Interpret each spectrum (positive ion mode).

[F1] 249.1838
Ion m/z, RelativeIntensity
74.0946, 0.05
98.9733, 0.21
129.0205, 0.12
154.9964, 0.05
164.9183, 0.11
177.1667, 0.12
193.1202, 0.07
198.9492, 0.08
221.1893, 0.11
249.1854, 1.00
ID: Best ion formula, uncertain: C16H25O2+. Possibly formed in the source. It comes off at 14.7 min.

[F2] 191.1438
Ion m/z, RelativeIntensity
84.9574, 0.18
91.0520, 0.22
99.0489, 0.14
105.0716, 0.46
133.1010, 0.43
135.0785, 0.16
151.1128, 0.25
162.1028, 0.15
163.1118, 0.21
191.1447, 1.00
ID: C13H19O+; most likely C13H18O as [M+H]+. No structure assigned. It comes off at 14.6 min.

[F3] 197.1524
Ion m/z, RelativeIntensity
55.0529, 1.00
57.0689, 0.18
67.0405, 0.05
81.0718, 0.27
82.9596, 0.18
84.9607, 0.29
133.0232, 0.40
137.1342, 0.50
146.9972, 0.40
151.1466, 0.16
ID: Losses from the precursor: CH2O2 to 151.1466. It comes off at 14.3 min.

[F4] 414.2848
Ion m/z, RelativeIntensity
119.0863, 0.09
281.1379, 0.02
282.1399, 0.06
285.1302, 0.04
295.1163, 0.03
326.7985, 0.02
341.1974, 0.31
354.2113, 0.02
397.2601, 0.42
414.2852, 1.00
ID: Ranked ion formulas (unconfirmed): C22H40NO6+, score 0.64. If right, neutral C22H36O6, [M+NH4]+. Assuming C22H40NO6+: fragment formulas: 397.2601 C22H37O6+, 341.1974 C18H29O6+, 119.0863 C9H11+. It comes off at 14.5 min.

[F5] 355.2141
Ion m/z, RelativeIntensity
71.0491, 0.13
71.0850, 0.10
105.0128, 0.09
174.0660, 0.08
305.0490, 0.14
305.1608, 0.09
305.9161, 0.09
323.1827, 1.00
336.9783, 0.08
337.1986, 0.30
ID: Not annotated. It comes off at 14.2 min.

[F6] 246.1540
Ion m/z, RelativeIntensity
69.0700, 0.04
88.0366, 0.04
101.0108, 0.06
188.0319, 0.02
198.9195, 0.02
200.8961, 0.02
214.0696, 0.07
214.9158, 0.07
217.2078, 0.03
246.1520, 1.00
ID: Best ion formula, uncertain: C12H24NO2S+. A better scan would help confirm this. It comes off at 14.0 min.

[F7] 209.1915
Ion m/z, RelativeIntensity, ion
55.0553, 0.22, C4H7+
57.0313, 0.30, 
57.0698, 0.30, C4H9+
59.0491, 0.24, C3H7O+
93.0714, 0.45, 
107.0858, 0.56, C8H11+
125.0963, 0.32, C8H13O+
135.1158, 0.49, 
153.1272, 0.29, C10H17O+
209.1917, 1.00, precursor
ID: C14H25O+; most likely C14H24O as [M+H]+. No structure assigned. A better scan would help confirm this. Estimated probability 0.77. It comes off at 14.7 min.

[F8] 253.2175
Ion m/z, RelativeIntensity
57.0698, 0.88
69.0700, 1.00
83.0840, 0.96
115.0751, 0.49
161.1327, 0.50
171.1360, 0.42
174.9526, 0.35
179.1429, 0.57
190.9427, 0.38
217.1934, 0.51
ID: The ion is C16H29O2+. It comes off at 14.3 min.

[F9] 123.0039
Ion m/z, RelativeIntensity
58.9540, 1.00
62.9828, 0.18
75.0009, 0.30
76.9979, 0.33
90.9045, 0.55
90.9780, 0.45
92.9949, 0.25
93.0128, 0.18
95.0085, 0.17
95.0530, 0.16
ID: Reads as inorganic or metal-containing ion. A better scan would help confirm this. Estimated probability 0.67. It comes off at 14.2 min.

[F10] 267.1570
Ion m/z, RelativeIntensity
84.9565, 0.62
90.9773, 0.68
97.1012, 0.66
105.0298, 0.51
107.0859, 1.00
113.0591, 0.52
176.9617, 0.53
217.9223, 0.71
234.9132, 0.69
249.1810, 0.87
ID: Not annotated. It comes off at 14.4 min.

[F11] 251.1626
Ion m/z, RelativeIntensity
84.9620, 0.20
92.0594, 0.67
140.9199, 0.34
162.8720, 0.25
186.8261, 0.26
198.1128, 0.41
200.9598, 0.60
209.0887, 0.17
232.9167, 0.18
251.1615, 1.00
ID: Best ion formula, uncertain: C13H24NaO3+. This ion alone may not settle the call. Much of the strong signal is not assigned to this ion. It comes off at 14.2 min.

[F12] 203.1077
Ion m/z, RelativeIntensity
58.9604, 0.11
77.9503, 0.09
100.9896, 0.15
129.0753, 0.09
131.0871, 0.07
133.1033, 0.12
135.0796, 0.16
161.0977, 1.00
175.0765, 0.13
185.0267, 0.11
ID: C13H15O2+; most likely C13H14O2 as [M+H]+. No structure assigned. Much of the strong signal is not assigned to this ion. It comes off at 13.9 min.

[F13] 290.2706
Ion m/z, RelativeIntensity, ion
56.0494, 0.06, C3H6N+
60.0436, 0.08, C2H6NO+
71.0841, 0.11, 
74.0602, 0.14, C3H8NO+
118.0831, 0.10, 
122.0815, 0.19, C4H12NO3+
127.0060, 0.12, 
178.1827, 0.07, 
242.2496, 0.50, C15H32NO+
290.2699, 1.00, precursor
ID: [M+H]+ of C16H35NO3; a weak lead is N,N-bis(2-hydroxyethyl)dodecan-1-amine oxide, CCCCCCCCCCCC[N+]([O-])(CCO)CCO or something close to it. Class: Organonitrogen compounds. A better scan would help confirm this. Estimated probability 0.62. It comes off at 14.4 min.
Candidates for C16H35NO3 [M+H]+, with the chance of each: N,N-bis(2-hydroxyethyl)dodecan-1-amine oxide, CCCCCCCCCCCC[N+]([O-])(CCO)CCO, p=62% | other, p=38%

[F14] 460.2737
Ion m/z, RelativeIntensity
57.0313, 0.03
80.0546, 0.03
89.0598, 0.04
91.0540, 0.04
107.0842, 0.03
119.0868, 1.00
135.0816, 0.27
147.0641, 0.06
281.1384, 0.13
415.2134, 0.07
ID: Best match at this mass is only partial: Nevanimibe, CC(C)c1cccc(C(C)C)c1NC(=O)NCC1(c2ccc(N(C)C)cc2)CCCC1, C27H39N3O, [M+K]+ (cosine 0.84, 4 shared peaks). It comes off at 14.4 min.

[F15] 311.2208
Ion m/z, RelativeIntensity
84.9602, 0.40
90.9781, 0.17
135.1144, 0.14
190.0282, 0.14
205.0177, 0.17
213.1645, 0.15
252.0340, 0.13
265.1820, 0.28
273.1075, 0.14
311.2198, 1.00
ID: Best ion formula, uncertain: C18H31O4+. The call may need more than this one scan. It comes off at 14.2 min.

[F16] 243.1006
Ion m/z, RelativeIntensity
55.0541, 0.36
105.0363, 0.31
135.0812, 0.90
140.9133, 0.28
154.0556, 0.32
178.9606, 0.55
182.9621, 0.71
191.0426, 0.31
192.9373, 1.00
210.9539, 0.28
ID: Unassigned. It comes off at 14.5 min.

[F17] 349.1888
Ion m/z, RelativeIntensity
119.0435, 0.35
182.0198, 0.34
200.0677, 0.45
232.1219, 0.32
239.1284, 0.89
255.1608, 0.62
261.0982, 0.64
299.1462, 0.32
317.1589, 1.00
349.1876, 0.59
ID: Ranked ion formulas (unconfirmed): C17H25N4O4+, score 0.10. It comes off at 13.9 min.

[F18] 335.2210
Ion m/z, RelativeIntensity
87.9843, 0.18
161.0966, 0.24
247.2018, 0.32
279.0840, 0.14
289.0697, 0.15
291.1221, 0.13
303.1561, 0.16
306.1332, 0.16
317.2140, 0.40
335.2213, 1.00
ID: Best ion formula, uncertain: C20H31O4+. A better scan would help confirm this. It comes off at 14.3 min.

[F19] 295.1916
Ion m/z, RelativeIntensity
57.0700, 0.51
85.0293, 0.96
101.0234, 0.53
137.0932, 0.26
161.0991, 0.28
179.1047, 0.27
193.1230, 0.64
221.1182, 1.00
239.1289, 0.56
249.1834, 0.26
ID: Losses from the precursor: C4H8 to 239.1289. Ranked ion formulas (unconfirmed): C17H27O4+, score 0.87. If right, neutral C17H26O4, [M+H]+. Assuming C17H27O4+: assigned ions: 249.1834 C16H25O2+, 239.1289 C13H19O4+, 221.1182 C13H17O3+, 193.1230 C12H17O2+, 101.0234 C4H5O3+, 85.0293 C4H5O2+, 57.0700 C4H9+. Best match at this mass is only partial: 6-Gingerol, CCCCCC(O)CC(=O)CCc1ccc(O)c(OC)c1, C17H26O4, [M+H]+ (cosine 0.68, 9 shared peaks). It comes off at 14.0 min.

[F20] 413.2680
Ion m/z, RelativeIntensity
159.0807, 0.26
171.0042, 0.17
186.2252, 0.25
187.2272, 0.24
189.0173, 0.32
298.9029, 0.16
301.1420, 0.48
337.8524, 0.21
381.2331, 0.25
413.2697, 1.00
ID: Not annotated. It comes off at 14.1 min.

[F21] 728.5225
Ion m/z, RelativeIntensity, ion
89.0605, 0.21, 
133.0839, 0.25, 
146.9812, 0.77, C2H5NaO4P+
243.1212, 0.20, 
258.1208, 0.16, 
523.4771, 0.19, 
545.4543, 0.47, 
669.4447, 0.80, C35H67NaO8P+
700.1032, 0.17, 
728.5200, 1.00, precursor
ID: Likely the lipid PC 30:0 (C38H76NO8P, [M+Na]+). Estimated probability 0.79. It comes off at 14.7 min.

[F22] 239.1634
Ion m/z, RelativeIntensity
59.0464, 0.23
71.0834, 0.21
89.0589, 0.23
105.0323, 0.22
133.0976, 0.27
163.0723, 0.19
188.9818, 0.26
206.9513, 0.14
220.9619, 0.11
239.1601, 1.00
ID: Unassigned. It comes off at 14.3 min.

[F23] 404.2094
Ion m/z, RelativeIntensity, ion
105.0702, 0.09, C8H9+
121.0675, 0.04, 
219.1837, 0.05, 
281.0996, 0.04, 
372.8946, 0.04, 
372.9760, 0.04, 
387.1799, 0.89, C22H27O6+
388.1816, 0.07, 
394.4514, 0.07, 
404.2094, 1.00, precursor
ID: C22H30NO6+; most likely C22H26O6 as [M+NH4]+. No structure assigned. A better scan would help confirm this. Estimated probability 0.89. It comes off at 14.1 min.
Candidates for C22H26O6 [M+NH4]+, with the chance of each: Cc1ccc(C2OC3COC(c4ccc(C)cc4)OC3C(C(O)CO)O2)cc1, p=42% | Cc1ccc(C2OCC(C(O)C(O)C3COC(c4ccc(C)cc4)O3)O2)cc1, p=8% | Cc1ccccc1C1OC2COC(c3ccccc3C)OC2C(C(O)CO)O1, p=4% | Cc1ccc(C2OCC(C3OC(c4ccc(C)cc4)OC3C(O)CO)O2)cc1, p=3% | other, p=43%

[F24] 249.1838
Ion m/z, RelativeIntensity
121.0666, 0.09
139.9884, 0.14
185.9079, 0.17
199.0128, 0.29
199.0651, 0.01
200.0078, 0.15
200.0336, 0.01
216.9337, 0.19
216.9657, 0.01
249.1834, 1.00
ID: Best ion formula, uncertain: C14H26NaO2+. This ion alone may not settle the call. It comes off at 14.0 min.

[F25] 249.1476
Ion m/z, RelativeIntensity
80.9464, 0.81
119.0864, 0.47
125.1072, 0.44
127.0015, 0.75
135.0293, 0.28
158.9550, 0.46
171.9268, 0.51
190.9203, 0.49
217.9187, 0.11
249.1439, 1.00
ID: Not annotated. It comes off at 14.0 min.

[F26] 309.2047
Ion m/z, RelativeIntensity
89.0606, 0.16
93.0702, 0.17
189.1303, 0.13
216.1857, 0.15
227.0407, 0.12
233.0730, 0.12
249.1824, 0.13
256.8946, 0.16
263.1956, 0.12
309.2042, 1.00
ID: Best ion formula, uncertain: C16H30NaO4+. This ion alone may not settle the call. It comes off at 14.6 min.

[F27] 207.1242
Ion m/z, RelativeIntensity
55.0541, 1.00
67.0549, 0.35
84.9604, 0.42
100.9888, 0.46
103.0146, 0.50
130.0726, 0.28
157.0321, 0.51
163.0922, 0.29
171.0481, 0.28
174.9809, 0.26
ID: No annotation. It comes off at 14.4 min.

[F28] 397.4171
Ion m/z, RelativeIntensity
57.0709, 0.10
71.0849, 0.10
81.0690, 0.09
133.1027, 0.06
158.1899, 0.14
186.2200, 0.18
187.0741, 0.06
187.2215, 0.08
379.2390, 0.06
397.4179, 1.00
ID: Best ion formula, uncertain: C25H53N2O+. A better scan would help confirm this. It comes off at 14.6 min.

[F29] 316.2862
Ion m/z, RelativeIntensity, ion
57.0679, 0.13, 
97.0983, 0.12, 
98.0970, 0.71, C6H12N+
116.1085, 1.00, C6H14NO+
134.1186, 0.11, C6H16NO2+
156.9893, 0.11, 
220.1262, 0.11, 
241.2170, 0.16, C15H29O2+
283.9753, 0.19, 
316.2867, 0.19, precursor
ID: C18H38NO3+; most likely C18H37NO3 as [M+H]+. No structure assigned. Estimated probability 0.82. It comes off at 14.7 min.

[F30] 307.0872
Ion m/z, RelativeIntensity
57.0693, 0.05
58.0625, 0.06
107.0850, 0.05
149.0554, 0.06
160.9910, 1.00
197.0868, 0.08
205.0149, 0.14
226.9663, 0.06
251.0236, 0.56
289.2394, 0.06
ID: Losses from the precursor: C4H8 to 251.0236. It comes off at 14.3 min.

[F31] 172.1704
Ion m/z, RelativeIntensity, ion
57.0709, 0.26, C4H9+
60.0442, 1.00, C2H6NO+
69.9821, 0.21, 
71.0848, 0.31, C5H11+
84.9596, 0.06, 
116.1040, 0.15, 
123.9346, 0.09, 
124.9592, 0.11, 
125.1683, 0.06, 
172.1706, 0.67, precursor
ID: C10H22NO+; most likely C10H21NO as [M+H]+. No structure assigned. A better scan would help confirm this. Estimated probability 0.84. It comes off at 14.0 min.
Candidates for C10H21NO [M+H]+, with the chance of each: WS-23, CNC(=O)C(C)(C(C)C)C(C)C, p=18% | 1-octoxyethenamine, C=C(N)OCCCCCCCC, p=3% | Decanamide, CCCCCCCCCC(N)=O, p=3% | other, p=76%

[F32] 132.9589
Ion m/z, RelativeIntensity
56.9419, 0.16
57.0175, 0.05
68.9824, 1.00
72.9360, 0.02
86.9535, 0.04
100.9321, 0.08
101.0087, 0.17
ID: Reads as inorganic or metal-containing ion. Estimated probability 0.80. It comes off at 13.9 min.

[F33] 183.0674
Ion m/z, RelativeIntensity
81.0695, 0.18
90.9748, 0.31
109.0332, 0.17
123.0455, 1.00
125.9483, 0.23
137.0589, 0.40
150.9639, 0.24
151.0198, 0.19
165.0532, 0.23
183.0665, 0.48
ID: The ion is C9H11O4+. A better scan would help confirm this. It comes off at 13.9 min.

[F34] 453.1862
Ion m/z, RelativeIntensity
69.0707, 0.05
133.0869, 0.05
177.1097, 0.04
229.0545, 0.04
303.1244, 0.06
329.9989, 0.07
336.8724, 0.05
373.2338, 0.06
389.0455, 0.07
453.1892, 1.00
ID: No confident match or formula. It comes off at 14.5 min.

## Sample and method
Organism or sample type: Mus musculus
Instrument: 6545 Q-TOF LC/MS
Study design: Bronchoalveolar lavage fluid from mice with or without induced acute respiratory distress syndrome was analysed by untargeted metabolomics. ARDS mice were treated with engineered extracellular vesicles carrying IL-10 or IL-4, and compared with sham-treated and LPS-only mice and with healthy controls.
Sample: treatment: LPS, no vesicle treatment; latitude and longitude as deposited: 40.00 N, 83.02 W; health: ARDS (acute respiratory distress syndrome); material: bronchoalveolar lavage fluid; extract: chloroform-methanol-water (1:3:1)
Data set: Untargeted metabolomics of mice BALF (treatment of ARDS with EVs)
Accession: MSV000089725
